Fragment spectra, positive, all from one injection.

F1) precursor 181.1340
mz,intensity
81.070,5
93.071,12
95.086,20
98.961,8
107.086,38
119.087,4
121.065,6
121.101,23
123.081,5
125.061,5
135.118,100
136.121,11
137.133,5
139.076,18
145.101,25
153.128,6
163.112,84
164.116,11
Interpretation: Ion formula probably C10H17N2O+. Another ion of the same compound would help confirm this. It comes off at 311 s.

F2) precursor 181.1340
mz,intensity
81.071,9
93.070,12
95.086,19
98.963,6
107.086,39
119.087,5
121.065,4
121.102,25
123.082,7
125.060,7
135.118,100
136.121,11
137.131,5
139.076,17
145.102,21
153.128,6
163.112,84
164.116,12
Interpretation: Ion formula probably C10H17N2O+. Another ion of the same compound would help confirm this. It comes off at 313 s.

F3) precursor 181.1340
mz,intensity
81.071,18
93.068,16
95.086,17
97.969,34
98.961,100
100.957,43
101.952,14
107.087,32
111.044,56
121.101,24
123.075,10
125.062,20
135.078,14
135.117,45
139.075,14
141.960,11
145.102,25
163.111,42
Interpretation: Ion formula probably C10H17N2O+. Another ion of the same compound would help confirm this. It comes off at 316 s.

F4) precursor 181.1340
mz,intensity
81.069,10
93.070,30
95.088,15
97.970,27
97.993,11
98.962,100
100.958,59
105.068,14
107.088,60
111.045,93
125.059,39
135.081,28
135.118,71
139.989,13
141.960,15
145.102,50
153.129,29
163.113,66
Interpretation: Ion formula probably C10H17N2O+. Another ion of the same compound would help confirm this. Some main peaks are unassigned, so the spectrum may be mixed. It comes off at 317 s.

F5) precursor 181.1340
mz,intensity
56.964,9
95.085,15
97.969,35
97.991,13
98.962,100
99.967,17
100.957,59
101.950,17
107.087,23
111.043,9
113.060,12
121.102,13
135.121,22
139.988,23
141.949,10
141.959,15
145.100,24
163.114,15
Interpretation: Ion formula probably C10H17N2O+. Another ion of the same compound would help confirm this. Some main peaks are unassigned, so the spectrum may be mixed. It comes off at 319 s.

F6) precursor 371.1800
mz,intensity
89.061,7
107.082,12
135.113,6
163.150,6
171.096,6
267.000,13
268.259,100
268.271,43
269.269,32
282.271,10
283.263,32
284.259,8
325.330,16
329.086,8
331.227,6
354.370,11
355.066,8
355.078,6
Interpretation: Reads as siloxane background ion. A better scan would help confirm this. Confidence 0.93. It comes off at 509 s.

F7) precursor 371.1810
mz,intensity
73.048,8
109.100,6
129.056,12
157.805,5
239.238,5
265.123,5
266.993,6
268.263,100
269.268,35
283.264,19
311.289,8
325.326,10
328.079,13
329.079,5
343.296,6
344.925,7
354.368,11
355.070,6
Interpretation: Reads as siloxane background ion. A better scan would help confirm this. Confidence 0.93. It comes off at 510 s.

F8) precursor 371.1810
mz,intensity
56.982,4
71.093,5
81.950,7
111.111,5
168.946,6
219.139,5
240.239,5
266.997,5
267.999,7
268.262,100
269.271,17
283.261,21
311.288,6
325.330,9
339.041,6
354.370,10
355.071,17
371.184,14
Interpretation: Reads as siloxane background ion. A better scan would help confirm this. Confidence 0.93. It comes off at 511 s.

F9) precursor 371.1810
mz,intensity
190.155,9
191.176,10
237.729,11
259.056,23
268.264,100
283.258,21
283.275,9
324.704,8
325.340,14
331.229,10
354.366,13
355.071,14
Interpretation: Reads as siloxane background ion. A better scan would help confirm this. Confidence 0.93. It comes off at 513 s.

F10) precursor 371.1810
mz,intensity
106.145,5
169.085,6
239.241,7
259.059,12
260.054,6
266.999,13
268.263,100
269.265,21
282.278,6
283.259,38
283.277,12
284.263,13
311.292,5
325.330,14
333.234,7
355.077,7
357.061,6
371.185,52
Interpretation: Reads as siloxane background ion. A better scan would help confirm this. Confidence 0.93. It comes off at 514 s.

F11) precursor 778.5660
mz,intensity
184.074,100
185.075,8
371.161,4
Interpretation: A weak lead: PS 35:0, C41H80NO10P, [M+H]+. A better scan would help confirm this. Confidence 0.61. It comes off at 514 s.
Assigned peaks: 184.074 C5H15NO4P+

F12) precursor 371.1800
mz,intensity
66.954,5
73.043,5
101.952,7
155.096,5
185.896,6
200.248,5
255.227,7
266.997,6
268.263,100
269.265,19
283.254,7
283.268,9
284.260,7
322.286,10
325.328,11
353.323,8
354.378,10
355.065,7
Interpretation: Reads as siloxane background ion. A better scan would help confirm this. Confidence 0.93. It comes off at 516 s.

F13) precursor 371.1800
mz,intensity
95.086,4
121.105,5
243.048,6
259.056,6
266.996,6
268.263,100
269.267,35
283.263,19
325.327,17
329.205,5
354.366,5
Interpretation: Reads as siloxane background ion. A better scan would help confirm this. Confidence 0.93. It comes off at 518 s.

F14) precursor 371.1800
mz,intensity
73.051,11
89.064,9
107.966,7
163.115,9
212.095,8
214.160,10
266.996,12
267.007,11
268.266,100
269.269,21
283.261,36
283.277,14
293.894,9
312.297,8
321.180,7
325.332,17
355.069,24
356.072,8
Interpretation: Reads as siloxane background ion. A better scan would help confirm this. Confidence 0.93. It comes off at 521 s.

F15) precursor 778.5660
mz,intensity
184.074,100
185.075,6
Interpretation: Ion C41H81NO10P+, likely [M+H]+ of C41H80NO10P; structure open. Confidence 0.82. It comes off at 529 s.

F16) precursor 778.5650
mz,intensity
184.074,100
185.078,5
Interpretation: Ion C41H81NO10P+, likely [M+H]+ of C41H80NO10P; structure open. Likely class: Glycerophospholipids. A better scan would help confirm this. Confidence 0.77. It comes off at 530 s.

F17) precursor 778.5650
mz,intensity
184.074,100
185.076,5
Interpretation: Ion C41H81NO10P+, likely [M+H]+ of C41H80NO10P; structure open. Likely class: Glycerophospholipids. A better scan would help confirm this. Confidence 0.74. It comes off at 533 s.

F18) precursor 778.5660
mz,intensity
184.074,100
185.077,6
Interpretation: Ion C41H81NO10P+, likely [M+H]+ of C41H80NO10P; structure open. Likely class: Glycerophospholipids. Confidence 0.82. It comes off at 537 s.

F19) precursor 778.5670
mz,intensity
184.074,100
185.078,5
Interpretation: Ion C41H81NO10P+, likely [M+H]+ of C41H80NO10P; structure open. Likely class: Glycerophospholipids. Confidence 0.82. It comes off at 539 s.

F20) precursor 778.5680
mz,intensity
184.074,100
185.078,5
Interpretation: Ion C41H81NO10P+, likely [M+H]+ of C41H80NO10P; structure open. Confidence 0.82. It comes off at 542 s.

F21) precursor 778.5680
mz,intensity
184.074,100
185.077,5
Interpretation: Ion C41H81NO10P+, likely [M+H]+ of C41H80NO10P; structure open. Likely class: Glycerophospholipids. Confidence 0.82. It comes off at 545 s.

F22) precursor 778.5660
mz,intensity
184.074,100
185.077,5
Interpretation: Ion formula probably C45H81NO7P+. A better scan would help confirm this. Confidence 0.69. It comes off at 547 s.

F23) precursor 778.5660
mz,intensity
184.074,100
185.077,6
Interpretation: Ion formula probably C45H81NO7P+. A better scan would help confirm this. Confidence 0.68. It comes off at 549 s.
Assigned peaks: 184.074 C5H15NO4P+

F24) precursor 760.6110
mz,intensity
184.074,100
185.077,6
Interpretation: Ion formula probably C43H85NO7P+. It comes off at 611 s.

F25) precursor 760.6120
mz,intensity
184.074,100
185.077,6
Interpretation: Ion formula probably C43H85NO7P+. The selected precursor is its M+2 isotope peak. Confidence 0.51. It comes off at 613 s.

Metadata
Species: Camellia sinensis
This injection: material: green tea
Dataset: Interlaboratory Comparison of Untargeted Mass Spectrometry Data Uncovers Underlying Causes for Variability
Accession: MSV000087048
